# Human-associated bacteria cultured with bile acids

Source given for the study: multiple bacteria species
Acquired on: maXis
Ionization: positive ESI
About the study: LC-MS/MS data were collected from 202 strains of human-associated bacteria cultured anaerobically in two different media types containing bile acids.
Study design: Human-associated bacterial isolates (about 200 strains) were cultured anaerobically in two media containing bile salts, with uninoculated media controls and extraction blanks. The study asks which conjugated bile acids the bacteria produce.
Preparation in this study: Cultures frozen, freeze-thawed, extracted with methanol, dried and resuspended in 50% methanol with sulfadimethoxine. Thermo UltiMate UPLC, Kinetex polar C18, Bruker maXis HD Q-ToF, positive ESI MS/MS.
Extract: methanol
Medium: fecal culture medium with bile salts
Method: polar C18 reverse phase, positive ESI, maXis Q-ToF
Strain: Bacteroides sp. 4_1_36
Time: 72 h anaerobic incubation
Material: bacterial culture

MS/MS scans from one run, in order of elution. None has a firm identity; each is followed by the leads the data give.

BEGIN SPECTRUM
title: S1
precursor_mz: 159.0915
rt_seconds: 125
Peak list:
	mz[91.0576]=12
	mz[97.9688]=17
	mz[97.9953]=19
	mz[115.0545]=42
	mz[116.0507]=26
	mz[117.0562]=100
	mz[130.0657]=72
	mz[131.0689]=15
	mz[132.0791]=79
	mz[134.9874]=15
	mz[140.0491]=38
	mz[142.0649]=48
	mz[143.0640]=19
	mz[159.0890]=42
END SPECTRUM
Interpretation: The ion is C10H11N2+. This scan alone may not settle the call.

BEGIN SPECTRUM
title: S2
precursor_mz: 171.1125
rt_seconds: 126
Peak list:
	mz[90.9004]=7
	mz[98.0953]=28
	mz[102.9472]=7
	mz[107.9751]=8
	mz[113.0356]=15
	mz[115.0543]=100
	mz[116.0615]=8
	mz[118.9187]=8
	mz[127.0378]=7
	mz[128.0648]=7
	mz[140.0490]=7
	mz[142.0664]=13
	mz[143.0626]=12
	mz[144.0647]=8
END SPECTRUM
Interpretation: Tentative composition C8H15N2O2+. Much of the strong signal is not assigned to this ion.

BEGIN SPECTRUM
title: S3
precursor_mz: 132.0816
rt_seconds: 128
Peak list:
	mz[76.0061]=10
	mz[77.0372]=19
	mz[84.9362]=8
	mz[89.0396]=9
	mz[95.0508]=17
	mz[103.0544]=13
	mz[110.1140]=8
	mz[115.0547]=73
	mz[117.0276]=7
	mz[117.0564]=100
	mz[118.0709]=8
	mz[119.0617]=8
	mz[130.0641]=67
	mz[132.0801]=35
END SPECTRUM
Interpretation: The ion is C9H10N+. This scan alone may not settle the call.
Fragment ions: 103.0544 = C8H7+ (CH3N lost) | 115.0547 = C9H7+ (NH3 lost) | 117.0564 = C8H7N+• | 132.0801 = C9H10N+ precursor

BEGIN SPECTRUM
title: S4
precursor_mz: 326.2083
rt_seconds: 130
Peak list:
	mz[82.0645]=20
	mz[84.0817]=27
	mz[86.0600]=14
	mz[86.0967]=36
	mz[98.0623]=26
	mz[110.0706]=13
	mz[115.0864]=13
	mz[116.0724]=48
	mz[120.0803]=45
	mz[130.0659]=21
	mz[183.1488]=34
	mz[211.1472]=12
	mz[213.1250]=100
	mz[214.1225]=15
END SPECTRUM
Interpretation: Likely formula C16H27N3O4 ([M+H]+, ion C16H28N3O4+).
Possible structures for C16H27N3O4 [M+H]+ (probability): Ile-Pro-Pro, CCC(C)C(N)C(=O)N1CCCC1C(=O)N1CCCC1C(=O)O (0.39) | Leu-Pro-Pro, CC(C)CC(N)C(=O)N1CCCC1C(=O)N1CCCC1C(=O)O (0.28) | other (0.33)
Fragment ions: 82.0645 = C5H8N+ | 86.0600 = C4H8NO+ | 86.0967 = C5H12N+ | 110.0706 = C5H8N3+ | 115.0864 = C5H11N2O+ | 120.0803 = C8H10N+ | 130.0659 = C9H8N+ (C7H20N2O4 lost) | 183.1488 = C10H19N2O+ (C6H9NO3 lost) | 213.1250 = C13H15N3+• | 214.1225 = C14H16NO+ (C2H12N2O3 lost)

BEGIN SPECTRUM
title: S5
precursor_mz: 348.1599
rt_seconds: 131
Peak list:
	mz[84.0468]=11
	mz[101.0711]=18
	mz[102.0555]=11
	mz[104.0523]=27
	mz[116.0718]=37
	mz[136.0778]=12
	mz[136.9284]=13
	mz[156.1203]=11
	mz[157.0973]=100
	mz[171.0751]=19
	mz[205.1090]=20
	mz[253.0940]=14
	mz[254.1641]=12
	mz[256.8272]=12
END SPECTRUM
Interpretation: Tentative composition C14H26N3O5S+. This scan alone may not settle the call.
Possible structures for C14H25N3O5S [M+H]+ (probability): Thr-Met-Pro, CSCCC(NC(=O)C(N)C(C)O)C(=O)N1CCCC1C(=O)O (0.13) | CCN(C(=O)C(=O)N1CCN(CCO)CC1)C1CCS(=O)(=O)C1 (0.03) | other (0.84)
Fragment ions: 101.0711 = C4H9N2O+ | 102.0555 = C4H8NO2+ | 104.0523 = C4H10NS+ | 157.0973 = C7H13N2O2+ (C7H13NO3S lost) | 205.1090 = C12H15NO2+•

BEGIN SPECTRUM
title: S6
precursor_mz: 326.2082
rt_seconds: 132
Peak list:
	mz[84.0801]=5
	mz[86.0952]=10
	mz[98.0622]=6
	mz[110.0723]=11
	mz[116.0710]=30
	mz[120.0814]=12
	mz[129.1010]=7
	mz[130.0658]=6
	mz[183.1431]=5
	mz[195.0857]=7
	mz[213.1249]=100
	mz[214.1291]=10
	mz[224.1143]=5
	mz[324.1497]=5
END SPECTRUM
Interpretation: [M+H]+ of C16H27N3O4; a weak lead is Ile-Pro-Pro, CCC(C)C(N)C(=O)N1CCCC1C(=O)N1CCCC1C(=O)O or something close to it. Likely class: Polypeptides. This scan alone may not settle the call.
Possible structures for C16H27N3O4 [M+H]+ (probability): Ile-Pro-Pro, CCC(C)C(N)C(=O)N1CCCC1C(=O)N1CCCC1C(=O)O (0.31) | Leu-Pro-Pro, CC(C)CC(N)C(=O)N1CCCC1C(=O)N1CCCC1C(=O)O (0.27) | other (0.42)
Fragment ions: 84.0801 = C5H10N+ | 116.0710 = C5H10NO2+ | 120.0814 = C8H10N+ | 130.0658 = C9H8N+ (C7H20N2O4 lost) | 213.1249 = C13H15N3+•

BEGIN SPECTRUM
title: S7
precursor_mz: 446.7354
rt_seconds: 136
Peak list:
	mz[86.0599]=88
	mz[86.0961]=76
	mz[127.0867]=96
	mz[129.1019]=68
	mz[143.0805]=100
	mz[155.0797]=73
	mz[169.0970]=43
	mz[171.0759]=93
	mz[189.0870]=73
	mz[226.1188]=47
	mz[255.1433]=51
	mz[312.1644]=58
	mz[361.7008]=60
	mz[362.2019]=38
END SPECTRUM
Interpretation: By mass alone: 171.0759 C7H11N2O3+, 169.0970 C8H13N2O2+, 127.0867 C6H11N2O+, 86.0961 C5H12N+, 86.0599 C4H8NO+.

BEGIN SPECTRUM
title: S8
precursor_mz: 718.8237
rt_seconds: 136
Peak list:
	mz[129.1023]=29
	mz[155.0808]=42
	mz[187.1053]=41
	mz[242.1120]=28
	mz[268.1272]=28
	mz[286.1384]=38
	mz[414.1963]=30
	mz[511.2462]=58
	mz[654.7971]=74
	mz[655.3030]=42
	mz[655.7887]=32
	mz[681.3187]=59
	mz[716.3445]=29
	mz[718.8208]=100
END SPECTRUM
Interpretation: By mass alone: 129.1023 C6H13N2O+.

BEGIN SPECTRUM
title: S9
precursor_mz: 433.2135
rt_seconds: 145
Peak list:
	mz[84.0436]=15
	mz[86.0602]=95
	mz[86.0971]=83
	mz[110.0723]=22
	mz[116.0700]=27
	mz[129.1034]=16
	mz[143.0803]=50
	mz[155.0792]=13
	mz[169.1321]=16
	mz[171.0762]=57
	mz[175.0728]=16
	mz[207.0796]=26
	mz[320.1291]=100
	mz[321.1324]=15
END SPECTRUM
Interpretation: By mass alone: 171.0762 C7H11N2O3+, 116.0700 C5H10NO2+, 86.0971 C5H12N+, 86.0602 C4H8NO+, 84.0436 C4H6NO+.

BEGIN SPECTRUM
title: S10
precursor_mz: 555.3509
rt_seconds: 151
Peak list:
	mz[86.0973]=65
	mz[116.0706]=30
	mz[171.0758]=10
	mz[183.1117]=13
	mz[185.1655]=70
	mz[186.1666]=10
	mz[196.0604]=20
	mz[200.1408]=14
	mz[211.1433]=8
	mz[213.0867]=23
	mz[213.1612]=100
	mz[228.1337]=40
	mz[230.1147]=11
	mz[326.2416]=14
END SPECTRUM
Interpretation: Likely formula C26H46N6O7 ([M+H]+, ion C26H47N6O7+).
Fragment ions: 86.0973 = C5H12N+ | 116.0706 = C5H10NO2+ | 171.0758 = C7H11N2O3+ | 183.1117 = C9H15N2O2+ | 185.1655 = C10H21N2O+ | 196.0604 = C9H10NO4+ | 211.1433 = C11H19N2O2+ | 213.0867 = C9H13N2O4+ | 228.1337 = C10H18N3O3+ | 326.2416 = C15H30N6O2+•

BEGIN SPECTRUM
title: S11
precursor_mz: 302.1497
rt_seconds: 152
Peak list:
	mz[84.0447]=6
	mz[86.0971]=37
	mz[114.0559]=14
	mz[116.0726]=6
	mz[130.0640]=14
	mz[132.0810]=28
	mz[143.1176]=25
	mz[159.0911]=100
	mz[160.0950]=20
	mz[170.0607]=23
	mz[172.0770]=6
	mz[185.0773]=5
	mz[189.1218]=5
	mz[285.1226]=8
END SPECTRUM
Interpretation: Likely trp-pro, NC(Cc1c[nH]c2ccccc12)C(=O)N1CCCC1C(=O)O or a close isomer (C16H19N3O3, [M+H]+). Likely class: Carboxylic acids and derivatives.
Possible structures for C16H19N3O3 [M+H]+ (probability): trp-pro, NC(Cc1c[nH]c2ccccc12)C(=O)N1CCCC1C(=O)O (0.77) | other (0.23)
Fragment ions: 84.0447 = C4H6NO+ | 86.0971 = C5H12N+ | 130.0640 = C9H8N+ (C7H12N2O3 lost) | 132.0810 = C9H10N+ (C7H10N2O3 lost) | 143.1176 = C7H15N2O+ (C9H5NO2 lost) | 159.0911 = C10H11N2+ (C6H9NO3 lost) | 170.0607 = C11H8NO+ (C5H12N2O2 lost) | 285.1226 = C16H17N2O3+ (NH3 lost)

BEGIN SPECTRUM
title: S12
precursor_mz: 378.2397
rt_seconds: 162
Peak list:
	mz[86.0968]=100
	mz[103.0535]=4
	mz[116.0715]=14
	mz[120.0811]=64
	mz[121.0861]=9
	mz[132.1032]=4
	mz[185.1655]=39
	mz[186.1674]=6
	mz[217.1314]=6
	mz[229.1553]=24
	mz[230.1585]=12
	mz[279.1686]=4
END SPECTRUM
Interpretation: Likely formula C20H31N3O4 ([M+H]+, ion C20H32N3O4+). This scan alone may not settle the call.
Possible structures for C20H31N3O4 [M+H]+ (probability): Leu-Phe-Val, CC(C)CC(N)C(=O)NC(Cc1ccccc1)C(=O)NC(C(=O)O)C(C)C (0.13) | Leu-Val-Phe, CC(C)CC(N)C(=O)NC(C(=O)NC(Cc1ccccc1)C(=O)O)C(C)C (0.12) | Ile-Phe-Val, CCC(C)C(N)C(=O)NC(Cc1ccccc1)C(=O)NC(C(=O)O)C(C)C (0.04) | Phe-Leu-Val, CC(C)CC(NC(=O)C(N)Cc1ccccc1)C(=O)NC(C(=O)O)C(C)C (0.03) | other (0.68)
Fragment ions: 86.0968 = C5H12N+ | 103.0535 = C8H7+ | 120.0811 = C8H10N+ | 185.1655 = C10H21N2O+ (C10H11NO3 lost) | 229.1553 = C11H21N2O3+ (C9H11NO lost)

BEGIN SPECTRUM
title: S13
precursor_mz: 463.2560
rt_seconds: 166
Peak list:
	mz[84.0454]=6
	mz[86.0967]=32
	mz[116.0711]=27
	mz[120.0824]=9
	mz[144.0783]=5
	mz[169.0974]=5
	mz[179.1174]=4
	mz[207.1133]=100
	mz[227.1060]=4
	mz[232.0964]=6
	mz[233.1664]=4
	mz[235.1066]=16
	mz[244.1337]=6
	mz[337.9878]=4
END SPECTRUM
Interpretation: Tentative composition C23H35N4O6+.
Fragment ions: 86.0967 = C5H12N+ | 116.0711 = C5H10NO2+ | 169.0974 = C8H13N2O2+ | 179.1174 = C10H15N2O+ | 207.1133 = C11H15N2O2+ | 227.1060 = C15H15O2+ | 232.0964 = C13H14NO3+ | 235.1066 = C12H15N2O3+ | 244.1337 = C15H18NO2+

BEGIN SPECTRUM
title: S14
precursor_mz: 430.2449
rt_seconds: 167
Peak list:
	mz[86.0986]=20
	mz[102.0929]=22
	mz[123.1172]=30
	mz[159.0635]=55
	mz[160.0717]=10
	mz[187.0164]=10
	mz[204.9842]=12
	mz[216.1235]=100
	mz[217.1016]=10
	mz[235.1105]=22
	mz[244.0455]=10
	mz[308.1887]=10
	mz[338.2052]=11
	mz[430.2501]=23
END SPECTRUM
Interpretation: Tentative composition C21H36NO8+. This scan alone may not settle the call.
Fragment ions: 123.1172 = C9H15+ | 204.9842 = C5H3NO8+• | 216.1235 = C10H18NO4+ | 217.1016 = C17H13+ | 235.1105 = C17H15O+ (C4H21NO7 lost) | 244.0455 = C9H10NO7+ (C12H26O lost)

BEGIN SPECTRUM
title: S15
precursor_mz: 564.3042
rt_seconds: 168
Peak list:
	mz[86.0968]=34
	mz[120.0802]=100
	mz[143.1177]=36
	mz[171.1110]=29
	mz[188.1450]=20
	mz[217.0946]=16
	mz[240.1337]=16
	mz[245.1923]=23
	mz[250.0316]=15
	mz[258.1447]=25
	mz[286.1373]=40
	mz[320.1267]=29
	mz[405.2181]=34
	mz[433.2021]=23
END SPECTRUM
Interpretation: Tentative composition C27H42N5O8+. This scan alone may not settle the call.
Fragment ions: 86.0968 = C5H12N+ | 120.0802 = C8H10N+ | 143.1177 = C7H15N2O+ | 240.1337 = C11H18N3O3+ | 258.1447 = C11H20N3O4+ | 405.2181 = C25H29N2O3+ (C2H13N3O5 lost)

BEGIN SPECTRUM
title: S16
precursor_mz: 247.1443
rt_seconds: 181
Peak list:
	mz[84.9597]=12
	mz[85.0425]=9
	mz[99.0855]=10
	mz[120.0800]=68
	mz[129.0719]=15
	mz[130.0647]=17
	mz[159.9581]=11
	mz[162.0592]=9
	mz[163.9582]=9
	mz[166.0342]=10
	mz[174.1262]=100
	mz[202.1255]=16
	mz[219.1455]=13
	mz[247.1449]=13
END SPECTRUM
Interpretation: Tentative composition C14H19N2O2+.

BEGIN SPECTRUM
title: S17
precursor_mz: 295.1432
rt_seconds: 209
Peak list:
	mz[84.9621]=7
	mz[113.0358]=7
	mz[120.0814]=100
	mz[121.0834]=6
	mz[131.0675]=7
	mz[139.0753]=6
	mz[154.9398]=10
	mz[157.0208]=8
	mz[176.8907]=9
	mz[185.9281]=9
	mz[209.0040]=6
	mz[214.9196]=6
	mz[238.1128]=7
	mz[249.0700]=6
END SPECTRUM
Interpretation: Likely formula C18H18N2O2 ([M+H]+, ion C18H19N2O2+). This scan alone may not settle the call.
Fragment ions: 120.0814 = C8H10N+ (C10H9NO2 lost) | 139.0753 = C8H11O2+ (C10H8N2 lost)

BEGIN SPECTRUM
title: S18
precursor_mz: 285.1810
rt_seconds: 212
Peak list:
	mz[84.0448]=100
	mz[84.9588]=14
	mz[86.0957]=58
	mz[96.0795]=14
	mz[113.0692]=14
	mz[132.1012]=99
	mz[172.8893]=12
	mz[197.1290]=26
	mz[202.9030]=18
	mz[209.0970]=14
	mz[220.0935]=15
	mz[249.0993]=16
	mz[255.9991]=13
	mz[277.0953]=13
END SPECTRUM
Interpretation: Tentative composition C14H25N2O4+.
Fragment ions: 84.0448 = C4H6NO+ | 86.0957 = C5H12N+ (C9H13NO4 lost) | 132.1012 = C6H14NO2+ (C8H11NO2 lost) | 197.1290 = C10H17N2O2+ (C4H8O2 lost)

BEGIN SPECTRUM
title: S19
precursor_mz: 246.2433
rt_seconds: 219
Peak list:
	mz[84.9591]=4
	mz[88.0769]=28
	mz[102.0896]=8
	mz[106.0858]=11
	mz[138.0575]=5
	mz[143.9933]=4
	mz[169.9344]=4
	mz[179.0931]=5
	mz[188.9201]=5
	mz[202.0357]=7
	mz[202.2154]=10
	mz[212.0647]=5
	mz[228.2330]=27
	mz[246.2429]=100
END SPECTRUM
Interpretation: Tentative composition C14H32NO2+.

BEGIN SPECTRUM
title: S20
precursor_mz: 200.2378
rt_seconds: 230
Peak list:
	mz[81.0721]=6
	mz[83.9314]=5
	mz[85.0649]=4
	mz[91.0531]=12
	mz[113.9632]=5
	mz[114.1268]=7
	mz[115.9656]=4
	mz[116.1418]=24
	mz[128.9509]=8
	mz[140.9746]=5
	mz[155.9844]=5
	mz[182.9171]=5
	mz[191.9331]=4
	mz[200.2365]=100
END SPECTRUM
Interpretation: Tentative composition C13H30N+.

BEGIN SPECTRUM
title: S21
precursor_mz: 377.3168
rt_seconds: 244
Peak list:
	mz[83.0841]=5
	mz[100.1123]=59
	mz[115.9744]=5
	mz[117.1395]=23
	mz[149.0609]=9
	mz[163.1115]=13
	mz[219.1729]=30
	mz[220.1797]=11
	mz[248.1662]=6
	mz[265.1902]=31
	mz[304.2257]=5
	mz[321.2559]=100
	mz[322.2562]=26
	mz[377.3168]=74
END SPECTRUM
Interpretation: The ion is C23H41N2O2+. This scan alone may not settle the call.

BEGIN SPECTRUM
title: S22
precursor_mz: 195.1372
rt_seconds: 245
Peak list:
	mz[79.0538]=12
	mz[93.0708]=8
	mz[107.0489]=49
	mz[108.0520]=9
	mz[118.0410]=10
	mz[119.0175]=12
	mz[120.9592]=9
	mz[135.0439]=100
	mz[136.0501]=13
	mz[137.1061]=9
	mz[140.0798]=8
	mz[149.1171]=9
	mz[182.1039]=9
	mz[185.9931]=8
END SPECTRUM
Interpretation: The ion is C12H19O2+. This scan alone may not settle the call. Much of the strong signal is not assigned to this ion.

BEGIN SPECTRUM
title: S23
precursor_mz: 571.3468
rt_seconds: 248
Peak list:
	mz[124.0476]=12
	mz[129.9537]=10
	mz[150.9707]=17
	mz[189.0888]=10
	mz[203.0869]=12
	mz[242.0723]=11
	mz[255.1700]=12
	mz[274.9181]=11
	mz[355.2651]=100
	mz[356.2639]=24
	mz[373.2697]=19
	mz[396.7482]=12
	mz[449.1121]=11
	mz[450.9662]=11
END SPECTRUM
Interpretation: The ion is C30H51O10+. This scan alone may not settle the call. Much of the strong signal is not assigned to this ion.

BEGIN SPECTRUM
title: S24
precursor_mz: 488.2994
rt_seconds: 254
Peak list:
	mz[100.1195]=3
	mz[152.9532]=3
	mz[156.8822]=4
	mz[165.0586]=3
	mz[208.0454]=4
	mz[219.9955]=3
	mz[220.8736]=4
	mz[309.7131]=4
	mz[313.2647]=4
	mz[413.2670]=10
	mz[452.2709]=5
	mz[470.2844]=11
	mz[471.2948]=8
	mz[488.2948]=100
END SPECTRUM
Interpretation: Tentative composition C26H43NNaO6+.

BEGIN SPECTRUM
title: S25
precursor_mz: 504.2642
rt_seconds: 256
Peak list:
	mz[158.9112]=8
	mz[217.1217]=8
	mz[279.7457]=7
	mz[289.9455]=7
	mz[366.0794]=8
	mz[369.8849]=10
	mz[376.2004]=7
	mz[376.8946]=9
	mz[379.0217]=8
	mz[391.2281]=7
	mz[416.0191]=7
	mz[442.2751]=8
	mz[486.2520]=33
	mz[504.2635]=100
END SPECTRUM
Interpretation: Losses from the precursor: H2O to 486.2520.

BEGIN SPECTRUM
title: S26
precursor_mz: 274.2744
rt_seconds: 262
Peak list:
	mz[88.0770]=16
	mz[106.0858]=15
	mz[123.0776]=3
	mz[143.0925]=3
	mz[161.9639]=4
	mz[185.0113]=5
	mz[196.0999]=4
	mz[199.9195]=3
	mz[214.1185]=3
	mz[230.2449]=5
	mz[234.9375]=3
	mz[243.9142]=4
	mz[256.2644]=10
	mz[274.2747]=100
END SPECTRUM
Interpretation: The ion is C16H36NO2+.

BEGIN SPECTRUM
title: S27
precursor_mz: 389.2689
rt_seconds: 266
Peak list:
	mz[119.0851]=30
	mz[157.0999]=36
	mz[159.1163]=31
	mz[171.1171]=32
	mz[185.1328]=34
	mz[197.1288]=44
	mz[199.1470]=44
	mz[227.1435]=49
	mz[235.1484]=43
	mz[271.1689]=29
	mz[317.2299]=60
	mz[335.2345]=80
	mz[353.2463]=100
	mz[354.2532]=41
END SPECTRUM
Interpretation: Likely 7-Ketodeoxycholic acid, CC(CCC(=O)O)C1CCC2C3C(=O)CC4CC(O)CCC4(C)C3CC(O)C12C (C24H38O5, [M+H-H2O]+).

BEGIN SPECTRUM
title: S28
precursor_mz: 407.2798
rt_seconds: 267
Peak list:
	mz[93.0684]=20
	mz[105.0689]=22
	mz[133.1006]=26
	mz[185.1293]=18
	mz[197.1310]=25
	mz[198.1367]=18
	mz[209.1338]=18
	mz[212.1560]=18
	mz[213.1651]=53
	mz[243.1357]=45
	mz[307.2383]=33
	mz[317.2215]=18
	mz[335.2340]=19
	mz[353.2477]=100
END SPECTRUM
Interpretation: Likely formula C24H38O5 ([M+H]+, ion C24H39O5+).

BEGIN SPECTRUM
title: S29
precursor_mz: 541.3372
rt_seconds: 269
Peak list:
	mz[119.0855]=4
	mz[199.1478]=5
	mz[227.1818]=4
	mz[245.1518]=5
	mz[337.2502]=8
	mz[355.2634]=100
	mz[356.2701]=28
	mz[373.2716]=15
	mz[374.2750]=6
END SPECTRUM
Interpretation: Likely formula C29H48O9 ([M+H]+, ion C29H49O9+). Much of the strong signal is not assigned to this ion.
